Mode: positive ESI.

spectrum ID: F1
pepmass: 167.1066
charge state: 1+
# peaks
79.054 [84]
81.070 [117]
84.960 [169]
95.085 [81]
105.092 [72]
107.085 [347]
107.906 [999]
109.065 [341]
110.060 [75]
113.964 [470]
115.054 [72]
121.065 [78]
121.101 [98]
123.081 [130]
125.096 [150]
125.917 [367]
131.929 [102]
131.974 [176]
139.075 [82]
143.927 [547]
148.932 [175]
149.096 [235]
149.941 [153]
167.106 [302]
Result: Likely formula C10H14O2 ([M+H]+, ion C10H15O2+). Retention 2.2 min.

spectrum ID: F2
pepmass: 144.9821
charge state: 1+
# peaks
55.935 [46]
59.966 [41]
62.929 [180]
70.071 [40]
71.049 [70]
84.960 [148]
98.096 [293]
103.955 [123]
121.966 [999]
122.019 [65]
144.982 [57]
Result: Reads as inorganic or metal-containing ion. Estimated probability 0.80. Retention 1.9 min.

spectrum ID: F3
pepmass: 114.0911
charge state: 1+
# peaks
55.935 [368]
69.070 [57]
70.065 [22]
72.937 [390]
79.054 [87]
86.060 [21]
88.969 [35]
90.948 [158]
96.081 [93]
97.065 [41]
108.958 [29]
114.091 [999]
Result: Likely formula C6H11NO ([M+H]+, ion C6H12NO+). Retention 3.2 min.

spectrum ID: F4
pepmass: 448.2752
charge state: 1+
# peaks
73.065 [42] C4H9O+
87.044 [999] C4H7O2+
89.060 [261] C4H9O2+
113.060 [151] C6H9O2+
131.070 [143] C6H11O3+
133.086 [91] C6H13O3+
175.096 [49] C8H15O4+
Result: Best ion formula, uncertain: C18H42NO11+. Estimated probability 0.66. Retention 2.5 min.

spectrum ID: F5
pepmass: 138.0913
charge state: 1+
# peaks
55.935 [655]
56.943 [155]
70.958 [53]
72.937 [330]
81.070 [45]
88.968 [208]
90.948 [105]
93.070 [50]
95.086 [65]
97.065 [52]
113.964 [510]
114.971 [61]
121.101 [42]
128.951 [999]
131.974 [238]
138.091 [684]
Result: Reads as inorganic or metal-containing ion. A better scan would help confirm this. Estimated probability 0.78. Retention 2.7 min.

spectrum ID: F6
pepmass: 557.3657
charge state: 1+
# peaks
70.065 [117] C4H8N+
72.081 [118] C4H10N+
74.060 [55] C3H8NO+
84.044 [86] C4H6NO+
84.081 [836] C5H10N+
86.096 [161] C5H12N+
116.071 [438] C5H10NO2+
129.102 [999] C6H13N2O+
183.149 [75] C10H19N2O+
185.165 [228] C10H21N2O+
195.113 [71] C10H15N2O2+
210.161 [108] C11H20N3O+
212.140 [92] C10H18N3O2+
213.160 [98] C11H21N2O2+
229.155 [122] C11H21N2O3+
230.150 [671] C10H20N3O3+
238.155 [87] C12H20N3O2+
256.166 [251] C12H22N3O3+
267.181 [68]
270.181 [77] C13H24N3O3+
294.181 [70] C15H24N3O3+
311.208 [169] C15H27N4O3+
329.218 [490] C15H29N4O4+
341.255 [131] C17H33N4O3+
369.250 [294] C18H33N4O4+ (C8H16N2O3 lost)
414.308 [97] C20H40N5O4+ (C6H9NO3 lost)
442.302 [603] C21H40N5O5+ (C5H9NO2 lost)
557.361 [107] C26H49N6O7+ (precursor)
Result: Tentatively CCC(C)C(NC(=O)C(NC(=O)C(CCCCN)NC(=O)C(N)C(C)O)C(C)C)C(=O)N1CCCC1C(=O)O or a related isomer (C26H48N6O7, [M+H]+). Estimated probability 0.51. Retention 2.2 min.
Possible structures for C26H48N6O7 [M+H]+ (probability): CCC(C)C(NC(=O)C(NC(=O)C(CCCCN)NC(=O)C(N)C(C)O)C(C)C)C(=O)N1CCCC1C(=O)O: 14%; something else: 86%

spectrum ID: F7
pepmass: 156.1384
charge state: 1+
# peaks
53.940 [71]
55.055 [43] C4H7+ (C5H11NO lost)
58.066 [999] C3H8N+ (C6H10O lost)
69.070 [99] C5H9+ (C4H9NO lost)
83.049 [87] C5H7O+ (C4H11N lost)
86.097 [323] C5H12N+ (C4H6O lost)
95.085 [45] C7H11+ (C2H7NO lost)
126.956 [98]
133.970 [46]
142.078 [102]
156.138 [303] C9H18NO+ (precursor)
Result: Tentatively Triacetonamine, CC1(C)CC(=O)CC(C)(C)N1 (C9H17NO, [M+H]+). Likely class: Piperidines. Estimated probability 0.53. Retention 3.1 min.
Possible structures for C9H17NO [M+H]+ (probability): Triacetonamine, CC1(C)CC(=O)CC(C)(C)N1: 53%; something else: 47%

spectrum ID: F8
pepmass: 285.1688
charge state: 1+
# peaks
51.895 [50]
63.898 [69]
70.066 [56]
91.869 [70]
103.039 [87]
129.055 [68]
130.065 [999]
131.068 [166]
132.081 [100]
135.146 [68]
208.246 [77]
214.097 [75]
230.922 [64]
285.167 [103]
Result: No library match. Formula: undetermined. Fragments with one fitting formula: 132.081 C9H10N+, 130.065 C9H8N+, 129.055 C6H9O3+, 103.039 C4H7O3+. Retention 2.9 min.

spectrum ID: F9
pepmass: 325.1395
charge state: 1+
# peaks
69.034 [64] C4H5O+
70.065 [66] C4H8N+
81.034 [108] C5H5O+
86.096 [83] C5H12N+
99.044 [72] C5H7O2+
114.091 [121] C6H12NO+
175.087 [48] C10H11N2O+ (C5H10O5 lost)
191.081 [999] C10H11N2O2+ (C5H10O4 lost)
192.085 [53]
194.117 [106] C11H16NO2+ (C4H5NO4 lost)
307.128 [233] C15H19N2O5+ (H2O lost)
Result: Likely Quinoxalinedione + 2Methyl +, Cc1cc2[nH]c(=O)c(=O)n(CC(O)C(O)C(O)CO)c2cc1C (C15H20N2O6, [M+H]+). Likely class: Diazanaphthalenes. Estimated probability 0.81. Retention 2.5 min.
Possible structures for C15H20N2O6 [M+H]+ (probability): Quinoxalinedione + 2Methyl +, Cc1cc2[nH]c(=O)c(=O)n(CC(O)C(O)C(O)CO)c2cc1C: 81%; something else: 19%

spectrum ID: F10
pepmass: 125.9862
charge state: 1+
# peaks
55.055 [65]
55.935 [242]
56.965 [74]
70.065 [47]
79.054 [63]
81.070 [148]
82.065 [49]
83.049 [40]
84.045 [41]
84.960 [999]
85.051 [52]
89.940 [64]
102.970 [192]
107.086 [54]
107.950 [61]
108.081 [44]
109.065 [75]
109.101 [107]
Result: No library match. Formula: undetermined. Retention 2.3 min.

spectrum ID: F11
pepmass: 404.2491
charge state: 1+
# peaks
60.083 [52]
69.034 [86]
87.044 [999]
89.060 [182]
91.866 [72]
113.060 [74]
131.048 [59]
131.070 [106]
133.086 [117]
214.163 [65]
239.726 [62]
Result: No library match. Formula: undetermined. Fragments with one fitting formula: 133.086 C6H13O3+, 131.070 C6H11O3+, 113.060 C6H9O2+, 89.060 C4H9O2+, 87.044 C4H7O2+, 69.034 C4H5O+. Retention 2.3 min.

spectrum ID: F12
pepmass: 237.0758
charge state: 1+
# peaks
80.930 [38]
91.868 [105]
95.086 [39]
125.071 [252]
126.055 [42]
149.023 [466] C8H5O3+ (C4H8O2 lost)
193.050 [919] C10H9O4+ (C2H4O lost)
194.053 [57]
237.076 [999] C12H13O5+ (precursor)
Result: Best ion formula, uncertain: C12H13O5+. This spectrum alone may not be enough to confirm it. Estimated probability 0.82. Retention 2.9 min.
Possible structures (probability): O=C1OCCOCCOC(=O)c2cccc1c2 as [M+H]+: 10%; O=C1OCCOCCOC(=O)c2ccc1cc2 as [M+H]+: 8%; O=C1OCCOCCOC(=O)c2ccccc21 as [M+H]+: 6%; Bis(2-Hydroxyethyl) terephthalate, O=C(OCCO)c1ccc(C(=O)OCCO)cc1 as [M+H-H2O]+: 4%; something else: 72%

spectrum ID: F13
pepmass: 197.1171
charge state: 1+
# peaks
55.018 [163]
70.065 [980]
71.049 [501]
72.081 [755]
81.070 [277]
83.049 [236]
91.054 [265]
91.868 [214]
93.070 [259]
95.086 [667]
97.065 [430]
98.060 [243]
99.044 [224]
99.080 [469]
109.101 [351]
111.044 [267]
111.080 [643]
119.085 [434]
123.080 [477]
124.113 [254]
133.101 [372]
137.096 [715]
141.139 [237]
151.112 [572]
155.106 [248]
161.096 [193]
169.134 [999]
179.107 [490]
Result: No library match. Formula: undetermined. Precursor loses H2O to 179.107, CH2O2 to 151.112, C2H4O2 to 137.096, CH2O2 + H2O to 133.101. Fragments with one fitting formula: 155.106 C9H15O2+, 151.112 C10H15O+, 137.096 C9H13O+, 133.101 C10H13+, 124.113 C8H14N+, 123.080 C8H11O+, 119.085 C9H11+, 111.080 C7H11O+, 111.044 C6H7O2+, 109.101 C8H13+, 99.080 C6H11O+, 99.044 C5H7O2+, 97.065 C6H9O+, 95.086 C7H11+, 93.070 C7H9+, 91.054 C7H7+, 83.049 C5H7O+, 81.070 C6H9+, 72.081 C4H10N+, 71.049 C4H7O+, 55.018 C3H3O+. Retention 2.5 min.

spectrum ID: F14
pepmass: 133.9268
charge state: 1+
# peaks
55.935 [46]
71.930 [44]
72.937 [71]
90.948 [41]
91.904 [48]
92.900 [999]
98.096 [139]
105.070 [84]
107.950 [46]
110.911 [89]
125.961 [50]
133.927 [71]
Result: Reads as inorganic or metal-containing ion. Estimated probability 0.80. Retention 2.2 min.

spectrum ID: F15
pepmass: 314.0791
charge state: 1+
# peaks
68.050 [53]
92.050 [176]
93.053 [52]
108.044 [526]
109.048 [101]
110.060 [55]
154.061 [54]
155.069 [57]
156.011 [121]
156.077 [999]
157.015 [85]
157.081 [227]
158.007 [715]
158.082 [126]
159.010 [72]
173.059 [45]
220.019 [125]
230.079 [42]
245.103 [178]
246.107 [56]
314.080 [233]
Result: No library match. Formula: undetermined. Fragments with one fitting formula: 158.082 C7H12NO3+, 156.077 C6H10N3O2+, 154.061 C6H8N3O2+, 110.060 C6H8NO+, 108.044 C6H6NO+, 92.050 C6H6N+, 68.050 C4H6N+. Retention 3.6 min.

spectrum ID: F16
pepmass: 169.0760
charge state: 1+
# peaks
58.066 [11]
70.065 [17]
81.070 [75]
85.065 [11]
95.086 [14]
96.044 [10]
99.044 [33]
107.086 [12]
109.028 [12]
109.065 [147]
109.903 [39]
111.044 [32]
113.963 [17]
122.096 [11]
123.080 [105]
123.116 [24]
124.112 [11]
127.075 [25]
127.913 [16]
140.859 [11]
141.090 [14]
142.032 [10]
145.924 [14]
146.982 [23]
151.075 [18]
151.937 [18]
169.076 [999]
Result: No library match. Formula: undetermined. Fragments with one fitting formula: 95.086 C7H11+, 81.070 C6H9+, 58.066 C3H8N+. Retention 2.4 min.

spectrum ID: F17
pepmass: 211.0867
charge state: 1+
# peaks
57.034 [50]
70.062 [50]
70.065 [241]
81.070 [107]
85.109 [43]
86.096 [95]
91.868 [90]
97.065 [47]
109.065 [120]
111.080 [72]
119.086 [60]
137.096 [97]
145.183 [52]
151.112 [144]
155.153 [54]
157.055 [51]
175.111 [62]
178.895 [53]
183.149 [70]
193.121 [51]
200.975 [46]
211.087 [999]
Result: Best ion formula, uncertain: C13H11N2O+. Retention 3.1 min.

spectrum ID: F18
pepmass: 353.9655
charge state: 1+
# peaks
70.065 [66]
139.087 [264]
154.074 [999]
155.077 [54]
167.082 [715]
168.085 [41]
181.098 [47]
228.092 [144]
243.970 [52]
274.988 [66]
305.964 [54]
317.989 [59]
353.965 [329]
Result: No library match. Formula: undetermined. Fragments with one fitting formula: 139.087 C7H11N2O+, 70.065 C4H8N+. Retention 2.0 min.

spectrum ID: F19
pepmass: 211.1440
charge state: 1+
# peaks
70.065 [393] C4H8N+ (C7H11NO2 lost)
71.050 [45] C4H7O+ (C7H12N2O lost)
86.097 [208] C5H12N+ (C6H7NO2 lost)
91.054 [41] C7H7+ (C4H12N2O2 lost)
97.065 [176] C6H9O+ (C5H10N2O lost)
98.060 [72] C5H8NO+ (C6H11NO lost)
107.085 [47] C8H11+ (C3H8N2O2 lost)
109.101 [83] C8H13+ (C3H6N2O2 lost)
111.081 [39] C7H11O+ (C4H8N2O lost)
114.091 [96] C6H12NO+ (C5H7NO lost)
119.086 [71] C9H11+ (C2H8N2O2 lost)
121.100 [40] C9H13+ (C2H6N2O2 lost)
123.080 [66] C8H11O+ (C3H8N2O lost)
123.117 [46] C9H15+ (C2H4N2O2 lost)
125.097 [49] C8H13O+ (C3H6N2O lost)
127.087 [37] C6H11N2O+ (C5H8O lost)
135.080 [42] C9H11O+ (C2H8N2O lost)
137.059 [104] C8H9O2+ (C3H10N2 lost)
138.128 [63] C9H16N+ (C2H3NO2 lost)
147.117 [124]
149.132 [42]
151.112 [421] C10H15O+ (CH4N2O lost)
155.155 [46] C9H19N2+ (C2O2 lost)
175.112 [72]
183.149 [184] C10H19N2O+ (CO lost)
193.122 [104]
195.138 [66]
211.145 [999] C11H19N2O2+ (precursor)
Result: [M+H]+ of C11H18N2O2; probably Cyclo(proline-leucine), CC(C)CC1NC(=O)C2CCCN2C1=O or a near isomer. Estimated probability 0.78. Retention 2.9 min.
Possible structures for C11H18N2O2 [M+H]+ (probability): Cyclo(proline-leucine), CC(C)CC1NC(=O)C2CCCN2C1=O: 78%; something else: 22%

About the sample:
Organism: Pseudomonas psychrophila
MS platform: Q Exactive
Preparation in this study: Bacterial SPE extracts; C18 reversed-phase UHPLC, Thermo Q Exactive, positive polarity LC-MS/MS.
Treatment: 3 mM iron added
Method: C18 RP, positive, Q Exactive
Dose: 3 mM
Study: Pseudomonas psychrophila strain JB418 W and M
